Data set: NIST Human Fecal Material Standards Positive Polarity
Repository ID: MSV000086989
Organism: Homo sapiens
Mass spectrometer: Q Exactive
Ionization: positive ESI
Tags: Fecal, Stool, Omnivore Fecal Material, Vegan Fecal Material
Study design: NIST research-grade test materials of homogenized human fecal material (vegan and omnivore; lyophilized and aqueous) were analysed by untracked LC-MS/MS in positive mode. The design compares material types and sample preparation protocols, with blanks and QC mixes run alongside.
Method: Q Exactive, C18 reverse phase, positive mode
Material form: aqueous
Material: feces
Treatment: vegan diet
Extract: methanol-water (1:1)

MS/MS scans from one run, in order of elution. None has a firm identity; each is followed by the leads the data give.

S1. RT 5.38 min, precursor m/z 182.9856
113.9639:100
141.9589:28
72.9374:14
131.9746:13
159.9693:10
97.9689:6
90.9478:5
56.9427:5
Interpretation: Likely inorganic or metal-containing ion. Confidence 0.80.

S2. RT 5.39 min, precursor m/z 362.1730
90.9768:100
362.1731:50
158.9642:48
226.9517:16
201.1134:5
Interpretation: The ion is C21H25NNaO3+. Another ion of the same compound would help confirm this. Much of the strong signal is not assigned to this ion.

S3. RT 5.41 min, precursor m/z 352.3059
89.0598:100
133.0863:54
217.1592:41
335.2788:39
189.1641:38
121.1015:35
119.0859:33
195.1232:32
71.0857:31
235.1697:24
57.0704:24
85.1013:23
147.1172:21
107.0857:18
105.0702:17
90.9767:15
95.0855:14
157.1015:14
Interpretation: Best ion formula, uncertain: C18H42NO5+. Confidence 0.64.
Structure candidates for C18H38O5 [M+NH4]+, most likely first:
- 2-[2-[2-(2-decoxyethoxy)ethoxy]ethoxy]ethanol, CCCCCCCCCCOCCOCCOCCOCCO (43%)
- not listed (57%)
Peak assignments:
- 57.0704 C4H9+
- 71.0857 C5H11+
- 85.1013 C6H13+
- 95.0855 C7H11+
- 105.0702 C8H9+
- 107.0857 C8H11+
- 119.0859 C9H11+
- 121.1015 C9H13+
- 147.1172 C11H15+
- 189.1641 C14H21+ (loss of C4H21NO5)
- 195.1232 C8H19O5+ (loss of C10H23N)

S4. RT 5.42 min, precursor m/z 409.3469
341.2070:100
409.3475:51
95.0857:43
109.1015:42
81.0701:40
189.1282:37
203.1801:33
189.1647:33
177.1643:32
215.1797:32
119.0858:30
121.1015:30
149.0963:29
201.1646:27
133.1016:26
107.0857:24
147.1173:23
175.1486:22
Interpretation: The ion is C29H45O+. Another ion of the same compound would help confirm this. Confidence 0.91.
Peak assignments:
- 81.0701 C6H9+
- 95.0857 C7H11+
- 107.0857 C8H11+
- 109.1015 C8H13+
- 119.0858 C9H11+
- 121.1015 C9H13+
- 133.1016 C10H13+
- 147.1173 C11H15+
- 149.0963 C10H13O+
- 175.1486 C13H19+
- 177.1643 C13H21+
- 189.1282 C13H17O+
- 189.1647 C14H21+
- 201.1646 C15H21+
- 203.1801 C15H23+
- 215.1797 C16H23+ (loss of C13H22O)
- 409.3475 C29H45O+ (precursor)

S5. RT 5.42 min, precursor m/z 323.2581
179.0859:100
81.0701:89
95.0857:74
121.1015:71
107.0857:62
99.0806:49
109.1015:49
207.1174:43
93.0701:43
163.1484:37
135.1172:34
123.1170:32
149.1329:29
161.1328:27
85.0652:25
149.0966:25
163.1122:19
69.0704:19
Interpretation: The ion is C20H35O3+. Confidence 1.00.
Peak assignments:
- 69.0704 C5H9+
- 81.0701 C6H9+
- 85.0652 C5H9O+
- 93.0701 C7H9+
- 95.0857 C7H11+
- 99.0806 C6H11O+
- 107.0857 C8H11+
- 109.1015 C8H13+
- 121.1015 C9H13+
- 123.1170 C9H15+
- 135.1172 C10H15+ (loss of C10H20O3)
- 149.0966 C10H13O+ (loss of C10H22O2)
- 149.1329 C11H17+ (loss of C9H18O3)
- 161.1328 C12H17+ (loss of C8H18O3)
- 163.1122 C11H15O+ (loss of C9H20O2)
- 163.1484 C12H19+ (loss of C8H16O3)

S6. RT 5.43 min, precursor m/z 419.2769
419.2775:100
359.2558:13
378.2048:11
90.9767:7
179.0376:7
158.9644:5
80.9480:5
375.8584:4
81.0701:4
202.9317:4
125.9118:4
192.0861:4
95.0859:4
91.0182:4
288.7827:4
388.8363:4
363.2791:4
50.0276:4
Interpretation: The ion is C23H40NaO5+. This scan alone may not settle the call.

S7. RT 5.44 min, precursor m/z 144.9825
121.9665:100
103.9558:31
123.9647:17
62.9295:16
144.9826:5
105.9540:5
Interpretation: Likely inorganic or metal-containing ion. Confidence 0.80.

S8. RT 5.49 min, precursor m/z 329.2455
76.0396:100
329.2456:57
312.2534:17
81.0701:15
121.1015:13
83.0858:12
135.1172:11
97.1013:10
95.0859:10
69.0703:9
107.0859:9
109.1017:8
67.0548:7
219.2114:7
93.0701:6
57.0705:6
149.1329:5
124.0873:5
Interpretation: Small ions: 149.1329 C11H17+, 135.1172 C10H15+, 121.1015 C9H13+, 109.1017 C8H13+, 107.0859 C8H11+, 97.1013 C7H13+, 95.0859 C7H11+, 93.0701 C7H9+, 83.0858 C6H11+, 81.0701 C6H9+, 76.0396 C2H6NO2+, 69.0703 C5H9+, 67.0548 C5H7+, 57.0705 C4H9+.

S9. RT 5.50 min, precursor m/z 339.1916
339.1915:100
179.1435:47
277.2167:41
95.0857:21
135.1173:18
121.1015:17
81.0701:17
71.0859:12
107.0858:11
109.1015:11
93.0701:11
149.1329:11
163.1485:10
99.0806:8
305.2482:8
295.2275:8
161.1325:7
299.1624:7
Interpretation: Small ions: 163.1485 C12H19+, 161.1325 C12H17+, 149.1329 C11H17+, 135.1173 C10H15+, 121.1015 C9H13+, 109.1015 C8H13+, 107.0858 C8H11+, 99.0806 C6H11O+, 95.0857 C7H11+, 93.0701 C7H9+, 81.0701 C6H9+, 71.0859 C5H11+.

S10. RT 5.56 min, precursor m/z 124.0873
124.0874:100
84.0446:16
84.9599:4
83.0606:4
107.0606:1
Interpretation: Best ion formula, uncertain: C6H10N3+.

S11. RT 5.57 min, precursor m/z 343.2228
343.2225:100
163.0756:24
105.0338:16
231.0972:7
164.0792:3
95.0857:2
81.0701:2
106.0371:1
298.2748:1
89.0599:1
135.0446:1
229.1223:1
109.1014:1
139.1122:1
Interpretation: Best ion formula, uncertain: C17H31N2O5+. This scan alone may not settle the call. Confidence 0.69.
Peak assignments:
- 81.0701 C6H9+
- 95.0857 C7H11+
- 105.0338 C7H5O+
- 109.1014 C8H13+
- 135.0446 C8H7O2+
- 139.1122 C9H15O+
- 163.0756 C10H11O2+ (loss of C7H20N2O3)
- 229.1223 C15H17O2+ (loss of C2H14N2O3)
- 231.0972 C9H15N2O5+ (loss of C8H16)
- 343.2225 C17H31N2O5+ (precursor)

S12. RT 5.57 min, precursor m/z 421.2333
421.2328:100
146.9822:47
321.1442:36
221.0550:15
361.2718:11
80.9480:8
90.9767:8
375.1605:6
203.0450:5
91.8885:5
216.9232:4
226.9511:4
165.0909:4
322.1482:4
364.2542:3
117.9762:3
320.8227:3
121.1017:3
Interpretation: Likely Tri(butoxyethyl)phosphate, CCCCOCCOP(=O)(OCCOCCCC)OCCOCCCC or a close isomer (C18H39O7P, [M+Na]+). This scan alone may not settle the call. Confidence 0.77.
Structure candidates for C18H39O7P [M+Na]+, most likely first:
- Tri(butoxyethyl)phosphate, CCCCOCCOP(=O)(OCCOCCCC)OCCOCCCC (42%)
- not listed (58%)
Peak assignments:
- 121.1017 C9H13+
- 146.9822 C2H5NaO4P+
- 165.0909 C10H13O2+
- 203.0450 C6H13NaO4P+
- 221.0550 C6H15NaO5P+
- 321.1442 C12H27NaO6P+ (loss of C6H12O)
- 421.2328 C18H39NaO7P+ (precursor)

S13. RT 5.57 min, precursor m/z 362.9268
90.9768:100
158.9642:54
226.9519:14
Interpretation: Reads as salt cluster ion (C5H5O10Na6+). Confidence 0.94.

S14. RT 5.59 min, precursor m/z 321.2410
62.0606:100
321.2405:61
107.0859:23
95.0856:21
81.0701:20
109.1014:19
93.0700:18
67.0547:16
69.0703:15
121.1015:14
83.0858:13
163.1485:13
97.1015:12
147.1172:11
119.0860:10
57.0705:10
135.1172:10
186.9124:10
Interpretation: The ion is C18H34NaO3+. Confidence 0.91.
Structure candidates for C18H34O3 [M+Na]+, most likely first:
- FA 18:1+1O, CCCCCCCCC1OC1CCCCCCCC(=O)O (28%)
- not listed (72%)
Peak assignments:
- 57.0705 C4H9+
- 67.0547 C5H7+
- 69.0703 C5H9+
- 81.0701 C6H9+
- 83.0858 C6H11+
- 93.0700 C7H9+
- 95.0856 C7H11+
- 97.1015 C7H13+
- 107.0859 C8H11+
- 109.1014 C8H13+
- 119.0860 C9H11+
- 121.1015 C9H13+
- 135.1172 C10H15+ (loss of C8H19NaO3)
- 147.1172 C11H15+ (loss of C7H19NaO3)
- 163.1485 C12H19+ (loss of C6H15NaO3)
- 321.2405 C18H34NaO3+ (precursor)

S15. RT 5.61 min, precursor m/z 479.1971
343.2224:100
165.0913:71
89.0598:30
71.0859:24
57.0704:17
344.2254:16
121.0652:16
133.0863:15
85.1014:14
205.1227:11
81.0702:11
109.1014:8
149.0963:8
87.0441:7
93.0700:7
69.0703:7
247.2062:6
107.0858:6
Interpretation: Small ions: 149.0963 C10H13O+, 133.0863 C6H13O3+, 121.0652 C8H9O+, 109.1014 C8H13+, 107.0858 C8H11+, 93.0700 C7H9+, 89.0598 C4H9O2+, 87.0441 C4H7O2+, 85.1014 C6H13+, 81.0702 C6H9+, 71.0859 C5H11+, 69.0703 C5H9+, 57.0704 C4H9+. Possible markers: 89.0598 (polyethylene glycol unit).

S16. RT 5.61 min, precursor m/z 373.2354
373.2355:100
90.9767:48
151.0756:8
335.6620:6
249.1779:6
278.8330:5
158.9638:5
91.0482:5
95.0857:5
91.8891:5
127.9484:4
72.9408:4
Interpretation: The ion is C21H34NaO4+. Another ion of the same compound would help confirm this.

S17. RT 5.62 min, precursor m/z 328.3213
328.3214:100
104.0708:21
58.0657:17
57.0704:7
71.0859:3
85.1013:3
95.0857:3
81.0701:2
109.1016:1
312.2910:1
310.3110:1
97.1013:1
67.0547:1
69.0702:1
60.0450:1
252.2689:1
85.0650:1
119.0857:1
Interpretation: Likely carboxymethyl-hexadecyl-dimethylazanium, CCCCCCCCCCCCCCCC[N+](C)(C)CC(=O)[O-] or a close isomer (C20H41NO2, [M+H]+). Likely class: Carboxylic acids and derivatives. Confidence 0.79.
Structure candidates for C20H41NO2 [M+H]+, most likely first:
- carboxymethyl-hexadecyl-dimethylazanium, CCCCCCCCCCCCCCCC[N+](C)(C)CC(=O)[O-] (79%)
- not listed (21%)
Peak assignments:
- 57.0704 C4H9+
- 58.0657 C3H8N+
- 60.0450 C2H6NO+
- 67.0547 C5H7+
- 69.0702 C5H9+
- 71.0859 C5H11+
- 81.0701 C6H9+
- 85.0650 C5H9O+
- 85.1013 C6H13+
- 95.0857 C7H11+
- 97.1013 C7H13+
- 104.0708 C4H10NO2+
- 109.1016 C8H13+
- 119.0857 C9H11+
- 252.2689 C17H34N+ (loss of C3H8O2)
- 310.3110 C20H40NO+ (loss of H2O)
- 312.2910 C19H38NO2+ (loss of CH4)
- 328.3214 C20H42NO2+ (precursor)

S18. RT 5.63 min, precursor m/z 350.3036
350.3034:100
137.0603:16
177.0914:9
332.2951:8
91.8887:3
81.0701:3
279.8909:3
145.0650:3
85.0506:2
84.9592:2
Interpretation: The ion is C20H41NNaO2+. Another ion of the same compound would help confirm this.

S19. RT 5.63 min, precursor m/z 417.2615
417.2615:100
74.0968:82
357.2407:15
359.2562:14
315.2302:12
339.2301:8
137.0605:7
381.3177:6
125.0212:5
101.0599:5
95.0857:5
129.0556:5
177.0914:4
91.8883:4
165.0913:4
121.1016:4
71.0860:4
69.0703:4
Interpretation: Best ion formula, uncertain: C23H38NaO5+. This scan alone may not settle the call.

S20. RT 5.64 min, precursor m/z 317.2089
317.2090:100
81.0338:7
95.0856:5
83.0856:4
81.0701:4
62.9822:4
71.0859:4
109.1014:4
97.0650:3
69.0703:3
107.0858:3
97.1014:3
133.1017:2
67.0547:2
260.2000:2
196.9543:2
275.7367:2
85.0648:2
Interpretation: Likely formula C18H30O3 ([M+Na]+, ion C18H30NaO3+). This scan alone may not settle the call. Confidence 0.82.
Peak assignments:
- 67.0547 C5H7+
- 69.0703 C5H9+
- 71.0859 C5H11+
- 81.0338 C5H5O+
- 81.0701 C6H9+
- 83.0856 C6H11+
- 85.0648 C5H9O+
- 95.0856 C7H11+
- 97.0650 C6H9O+
- 97.1014 C7H13+
- 107.0858 C8H11+
- 109.1014 C8H13+
- 133.1017 C10H13+ (loss of C8H17NaO3)
- 317.2090 C18H30NaO3+ (precursor)

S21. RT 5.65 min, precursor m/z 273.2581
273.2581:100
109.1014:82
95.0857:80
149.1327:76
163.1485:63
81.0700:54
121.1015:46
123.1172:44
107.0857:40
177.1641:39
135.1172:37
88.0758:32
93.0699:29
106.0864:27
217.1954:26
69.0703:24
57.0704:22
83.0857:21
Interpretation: Neutral losses: C4H8 to 217.1954. Small ions: 163.1485 C12H19+, 149.1327 C11H17+, 135.1172 C10H15+, 123.1172 C9H15+, 121.1015 C9H13+, 109.1014 C8H13+, 107.0857 C8H11+, 95.0857 C7H11+, 93.0699 C7H9+, 83.0857 C6H11+, 81.0700 C6H9+, 69.0703 C5H9+, 57.0704 C4H9+.

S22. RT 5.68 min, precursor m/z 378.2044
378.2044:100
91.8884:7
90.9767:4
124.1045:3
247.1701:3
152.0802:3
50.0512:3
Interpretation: The ion is C22H29NNaO3+. Another ion of the same compound would help confirm this.

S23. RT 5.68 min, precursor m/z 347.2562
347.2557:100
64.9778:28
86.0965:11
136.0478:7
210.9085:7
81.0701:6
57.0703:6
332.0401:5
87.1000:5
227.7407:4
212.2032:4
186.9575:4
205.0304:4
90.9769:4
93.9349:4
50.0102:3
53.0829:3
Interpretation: Small ions: 86.0965 C5H12N+, 81.0701 C6H9+, 57.0703 C4H9+. Possible markers: 86.0965 (leucine or isoleucine immonium).

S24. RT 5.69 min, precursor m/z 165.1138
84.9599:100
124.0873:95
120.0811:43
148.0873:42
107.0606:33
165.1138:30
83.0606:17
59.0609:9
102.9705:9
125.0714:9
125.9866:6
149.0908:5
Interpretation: The ion is C8H13N4+. Confidence 1.00.
Peak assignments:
- 59.0609 C2H7N2+ (loss of C6H6N2)
- 83.0606 C4H7N2+ (loss of C4H6N2)
- 107.0606 C6H7N2+ (loss of C2H6N2)
- 124.0873 C6H10N3+ (loss of C2H3N)
- 148.0873 C8H10N3+ (loss of NH3)
- 165.1138 C8H13N4+ (precursor)

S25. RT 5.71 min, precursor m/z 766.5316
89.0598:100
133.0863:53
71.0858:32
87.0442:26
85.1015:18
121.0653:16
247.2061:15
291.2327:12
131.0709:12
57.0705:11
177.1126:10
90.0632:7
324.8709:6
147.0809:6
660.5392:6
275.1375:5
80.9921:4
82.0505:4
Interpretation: Tentatively CCCCCCCCCc1ccc(OCCOCCOCCOCCOCCOCCOCCOCCOCCOCCOCCOCCO)cc1 or a related isomer (C39H72O13, [M+NH4]+). Likely class: Phenol ethers. Confidence 0.53.
Structure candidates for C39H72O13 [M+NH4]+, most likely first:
- CCCCCCCCCc1ccc(OCCOCCOCCOCCOCCOCCOCCOCCOCCOCCOCCOCCO)cc1 (34%)
- CCCCCCC(C)(C)c1ccc(OCCOCCOCCOCCOCCOCCOCCOCCOCCOCCOCCOCCO)cc1 (10%)
- CCC(C)CCC(CC)c1ccc(OCCOCCOCCOCCOCCOCCOCCOCCOCCOCCOCCOCCO)cc1 (6%)
- CCCCC(CCCC)c1ccc(OCCOCCOCCOCCOCCOCCOCCOCCOCCOCCOCCOCCO)cc1 (3%)
- not listed (47%)
Peak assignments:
- 57.0705 C4H9+
- 71.0858 C5H11+
- 85.1015 C6H13+
- 87.0442 C4H7O2+
- 89.0598 C4H9O2+
- 121.0653 C8H9O+
- 131.0709 C6H11O3+
- 133.0863 C6H13O3+
- 147.0809 C10H11O+
- 177.1126 C8H17O4+
- 247.2061 C17H27O+
- 291.2327 C19H31O2+
